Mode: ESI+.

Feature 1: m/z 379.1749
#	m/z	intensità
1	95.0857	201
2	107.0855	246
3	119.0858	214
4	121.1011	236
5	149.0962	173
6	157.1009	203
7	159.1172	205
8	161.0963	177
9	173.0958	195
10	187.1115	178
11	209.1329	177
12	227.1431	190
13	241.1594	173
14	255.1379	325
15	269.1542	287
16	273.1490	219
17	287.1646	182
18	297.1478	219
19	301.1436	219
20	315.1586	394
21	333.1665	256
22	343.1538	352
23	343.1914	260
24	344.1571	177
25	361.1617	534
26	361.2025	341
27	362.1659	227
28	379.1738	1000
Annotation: C20H27O7+; most likely C20H26O7 as [M+H]+. No structure assigned. Estimated probability 0.94. Elutes at 6.8 min.
Peaks: 95.0857: C7H11+; 107.0855: C8H11+; 119.0858: C9H11+; 121.1011: C9H13+; 149.0962: C10H13O+; 157.1009: C12H13+; 159.1172: C12H15+; 161.0963: C11H13O+; 173.0958: C12H13O+; 187.1115: C13H15O+ loss of C7H12O6; 209.1329: C16H17+ loss of C4H10O7; 227.1431: C16H19O+ loss of C4H8O6; 241.1594: C17H21O+ loss of C3H6O6; 255.1379: C17H19O2+ loss of C3H8O5; 269.1542: C18H21O2+ loss of C2H6O5; 273.1490: C17H21O3+ loss of C3H6O4; 287.1646: C18H23O3+ loss of C2H4O4; 297.1478: C19H21O3+ loss of CH6O4; 301.1436: C18H21O4+ loss of C2H6O3; 315.1586: C19H23O4+ loss of CH2O2 + H2O; 343.1538: C20H23O5+ loss of 2 H2O; 379.1738: C20H27O7+ (precursor)

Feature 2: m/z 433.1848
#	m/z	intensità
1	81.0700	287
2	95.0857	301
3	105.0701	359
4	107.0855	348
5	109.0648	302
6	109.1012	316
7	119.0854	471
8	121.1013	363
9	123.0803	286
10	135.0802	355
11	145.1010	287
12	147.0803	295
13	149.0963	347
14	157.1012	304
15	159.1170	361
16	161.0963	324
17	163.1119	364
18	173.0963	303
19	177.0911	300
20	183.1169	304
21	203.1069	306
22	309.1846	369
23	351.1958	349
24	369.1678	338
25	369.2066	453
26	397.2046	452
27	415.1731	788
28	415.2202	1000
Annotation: Small ions: 163.1119 C11H15O+, 159.1170 C12H15+, 157.1012 C12H13+, 149.0963 C10H13O+, 145.1010 C11H13+, 135.0802 C9H11O+, 123.0803 C8H11O+, 121.1013 C9H13+, 119.0854 C9H11+, 109.1012 C8H13+, 109.0648 C7H9O+, 107.0855 C8H11+, 105.0701 C8H9+, 95.0857 C7H11+, 81.0700 C6H9+. Formula: undetermined. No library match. Elutes at 6.7 min.

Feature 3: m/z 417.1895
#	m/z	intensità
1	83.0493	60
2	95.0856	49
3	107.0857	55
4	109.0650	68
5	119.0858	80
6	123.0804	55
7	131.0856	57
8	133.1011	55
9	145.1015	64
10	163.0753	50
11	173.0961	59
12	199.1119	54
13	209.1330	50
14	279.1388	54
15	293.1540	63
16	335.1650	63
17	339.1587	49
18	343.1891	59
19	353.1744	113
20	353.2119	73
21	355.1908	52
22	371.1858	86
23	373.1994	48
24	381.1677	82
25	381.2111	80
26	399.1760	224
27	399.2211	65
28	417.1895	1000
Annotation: Best ion formula, uncertain: C23H29O7+. This scan alone may not settle the call. Estimated probability 0.89. Elutes at 6.7 min.
Peaks: 83.0493: C5H7O+; 95.0856: C7H11+; 107.0857: C8H11+; 109.0650: C7H9O+; 119.0858: C9H11+; 123.0804: C8H11O+; 131.0856: C10H11+; 133.1011: C10H13+; 145.1015: C11H13+; 163.0753: C10H11O2+; 173.0961: C12H13O+; 199.1119: C14H15O+; 209.1330: C16H17+; 279.1388: C19H19O2+ loss of C4H10O5; 293.1540: C20H21O2+ loss of C3H8O5; 335.1650: C22H23O3+ loss of CH6O4; 339.1587: C21H23O4+ loss of C2H6O3; 343.1891: C21H27O4+ loss of C2H2O3; 353.1744: C22H25O4+ loss of CH2O2 + H2O; 355.1908: C22H27O4+ loss of CH2O3; 371.1858: C22H27O5+ loss of CH2O2; 417.1895: C23H29O7+ (precursor)

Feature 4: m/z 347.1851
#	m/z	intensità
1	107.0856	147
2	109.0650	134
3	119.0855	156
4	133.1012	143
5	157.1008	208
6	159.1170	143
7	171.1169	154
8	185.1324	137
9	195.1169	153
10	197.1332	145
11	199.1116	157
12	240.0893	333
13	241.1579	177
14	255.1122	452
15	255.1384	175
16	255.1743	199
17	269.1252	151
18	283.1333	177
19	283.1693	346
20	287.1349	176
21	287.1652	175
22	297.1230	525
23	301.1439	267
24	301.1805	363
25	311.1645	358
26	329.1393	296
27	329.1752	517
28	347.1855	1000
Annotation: The ion is C20H27O5+. Estimated probability 1.00. Elutes at 6.8 min.
Peaks: 107.0856: C8H11+; 109.0650: C7H9O+; 119.0855: C9H11+; 133.1012: C10H13+; 157.1008: C12H13+ loss of C8H14O5; 159.1170: C12H15+ loss of C8H12O5; 171.1169: C13H15+ loss of C7H12O5; 185.1324: C14H17+ loss of C6H10O5; 195.1169: C15H15+ loss of C5H12O5; 197.1332: C15H17+ loss of C5H10O5; 199.1116: C14H15O+ loss of C6H12O4; 241.1579: C17H21O+ loss of C3H6O4; 255.1384: C17H19O2+ loss of C3H8O3; 255.1743: C18H23O+ loss of C2H4O4; 283.1333: C18H19O3+ loss of C2H8O2; 283.1693: C19H23O2+ loss of CH2O2 + H2O; 287.1652: C18H23O3+ loss of C2H4O2; 301.1439: C18H21O4+ loss of C2H6O; 301.1805: C19H25O3+ loss of CH2O2; 311.1645: C20H23O3+ loss of 2 H2O; 329.1752: C20H25O4+ loss of H2O; 347.1855: C20H27O5+ (precursor)

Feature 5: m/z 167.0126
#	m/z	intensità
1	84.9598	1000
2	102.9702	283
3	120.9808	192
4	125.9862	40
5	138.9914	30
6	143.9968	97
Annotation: Reads as inorganic or metal-containing ion. Estimated probability 0.80. Elutes at 6.8 min.

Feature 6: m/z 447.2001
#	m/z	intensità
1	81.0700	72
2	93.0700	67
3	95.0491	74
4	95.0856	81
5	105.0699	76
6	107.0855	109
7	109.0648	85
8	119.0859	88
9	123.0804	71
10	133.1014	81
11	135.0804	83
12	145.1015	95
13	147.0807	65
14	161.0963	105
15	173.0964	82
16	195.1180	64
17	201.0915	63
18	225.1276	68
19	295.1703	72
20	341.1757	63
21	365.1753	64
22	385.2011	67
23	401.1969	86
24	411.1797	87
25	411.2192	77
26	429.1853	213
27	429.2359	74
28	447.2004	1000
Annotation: Best ion formula, uncertain: C24H31O8+. Estimated probability 0.50. Elutes at 6.8 min.
Peaks: 81.0700: C6H9+; 93.0700: C7H9+; 95.0491: C6H7O+; 95.0856: C7H11+; 105.0699: C8H9+; 107.0855: C8H11+; 109.0648: C7H9O+; 119.0859: C9H11+; 123.0804: C8H11O+; 133.1014: C10H13+; 135.0804: C9H11O+; 145.1015: C11H13+; 147.0807: C10H11O+; 161.0963: C11H13O+; 173.0964: C12H13O+; 201.0915: C13H13O2+; 225.1276: C16H17O+; 295.1703: C20H23O2+ loss of C4H8O6; 341.1757: C21H25O4+ loss of C3H6O4; 365.1753: C23H25O4+ loss of CH6O4; 385.2011: C23H29O5+ loss of CH2O3; 401.1969: C23H29O6+ loss of CH2O2; 411.1797: C24H27O6+ loss of 2 H2O; 447.2004: C24H31O8+ (precursor)

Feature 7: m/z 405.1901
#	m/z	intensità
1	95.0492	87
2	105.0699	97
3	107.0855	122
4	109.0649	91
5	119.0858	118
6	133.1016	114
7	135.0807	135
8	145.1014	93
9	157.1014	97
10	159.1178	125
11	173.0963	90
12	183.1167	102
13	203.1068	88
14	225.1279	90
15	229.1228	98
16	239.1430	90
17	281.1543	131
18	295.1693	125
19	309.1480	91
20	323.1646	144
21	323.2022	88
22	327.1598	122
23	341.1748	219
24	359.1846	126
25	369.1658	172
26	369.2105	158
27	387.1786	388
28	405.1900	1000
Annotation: C22H29O7+; most likely C22H28O7 as [M+H]+. No structure assigned. Estimated probability 0.85. Elutes at 6.8 min.
Peaks: 95.0492: C6H7O+; 105.0699: C8H9+; 107.0855: C8H11+; 109.0649: C7H9O+; 119.0858: C9H11+; 133.1016: C10H13+; 135.0807: C9H11O+; 145.1014: C11H13+; 157.1014: C12H13+; 159.1178: C12H15+; 173.0963: C12H13O+; 183.1167: C14H15+; 203.1068: C13H15O2+; 225.1279: C16H17O+ loss of C6H12O6; 229.1228: C15H17O2+ loss of C7H12O5; 239.1430: C17H19O+ loss of C5H10O6; 281.1543: C19H21O2+ loss of C3H8O5; 295.1693: C20H23O2+ loss of C2H6O5; 309.1480: C20H21O3+ loss of C2H8O4; 323.1646: C21H23O3+ loss of CH6O4; 327.1598: C20H23O4+ loss of C2H6O3; 341.1748: C21H25O4+ loss of CH2O2 + H2O; 359.1846: C21H27O5+ loss of CH2O2; 405.1900: C22H29O7+ (precursor)

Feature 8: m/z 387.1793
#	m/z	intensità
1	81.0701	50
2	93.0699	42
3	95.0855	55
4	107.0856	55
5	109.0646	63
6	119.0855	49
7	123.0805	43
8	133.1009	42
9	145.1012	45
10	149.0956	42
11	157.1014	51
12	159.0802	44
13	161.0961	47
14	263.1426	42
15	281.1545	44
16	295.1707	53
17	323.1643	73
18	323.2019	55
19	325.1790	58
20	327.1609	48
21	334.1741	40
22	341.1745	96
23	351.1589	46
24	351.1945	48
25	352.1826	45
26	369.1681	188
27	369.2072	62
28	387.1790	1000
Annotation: Best ion formula, uncertain: C22H27O6+. Estimated probability 0.84. Elutes at 6.8 min.
Peaks: 81.0701: C6H9+; 93.0699: C7H9+; 95.0855: C7H11+; 107.0856: C8H11+; 109.0646: C7H9O+; 119.0855: C9H11+; 123.0805: C8H11O+; 133.1009: C10H13+; 145.1012: C11H13+; 149.0956: C10H13O+; 157.1014: C12H13+; 159.0802: C11H11O+; 161.0961: C11H13O+; 263.1426: C19H19O+ loss of C3H8O5; 281.1545: C19H21O2+ loss of C3H6O4; 323.1643: C21H23O3+ loss of CH2O2 + H2O; 325.1790: C21H25O3+ loss of CH2O3; 341.1745: C21H25O4+ loss of CH2O2; 351.1589: C22H23O4+ loss of 2 H2O; 387.1790: C22H27O6+ (precursor)

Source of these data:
Source given for the study: environmental samples
Instrument: Q Exactive
Study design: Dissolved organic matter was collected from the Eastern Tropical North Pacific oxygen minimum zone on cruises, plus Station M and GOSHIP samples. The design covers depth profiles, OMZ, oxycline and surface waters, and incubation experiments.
Run details: method: C18 reverse phase, Q Exactive, positive ESI; extract: solid phase extraction (PPL), methanol; setting: oxycline; material: dissolved organic matter from seawater (PPL extract)
Data set: Lab ETNP 2017 and 2018
Repository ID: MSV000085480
